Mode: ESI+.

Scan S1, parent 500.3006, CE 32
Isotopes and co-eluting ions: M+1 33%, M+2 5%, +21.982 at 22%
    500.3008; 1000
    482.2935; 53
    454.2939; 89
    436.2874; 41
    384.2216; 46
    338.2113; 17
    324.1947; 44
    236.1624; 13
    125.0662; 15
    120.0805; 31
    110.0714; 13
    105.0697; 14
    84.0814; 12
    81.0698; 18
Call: Likely formula C29H41NO6 ([M+H]+, ion C29H42NO6+). Eluted at 10.0 min.

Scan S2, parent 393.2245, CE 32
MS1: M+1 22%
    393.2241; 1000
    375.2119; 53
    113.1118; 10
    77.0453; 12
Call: The ion is C20H34NaO6+. A better scan would help confirm this. Eluted at 10.0 min.

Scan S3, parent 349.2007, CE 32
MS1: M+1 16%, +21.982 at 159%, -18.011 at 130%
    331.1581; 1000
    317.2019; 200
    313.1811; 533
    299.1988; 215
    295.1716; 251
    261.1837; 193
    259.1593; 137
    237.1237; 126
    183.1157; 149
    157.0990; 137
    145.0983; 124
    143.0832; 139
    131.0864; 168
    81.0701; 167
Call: The ion is C20H29O5+. A better scan would help confirm this. Eluted at 10.0 min.

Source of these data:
Species: Homo sapiens
MS platform: Thermo Q Exactive HF-X Orbitrap
This injection: material: seminal plasma; birth outcome: Not-live birth; clinical group: low semen quality; chromatography: Reversed phase; Acquity UPLC HSS T3 C18 (100 x 2.1mm, 1.8um); seminal quality: LSQ
Title: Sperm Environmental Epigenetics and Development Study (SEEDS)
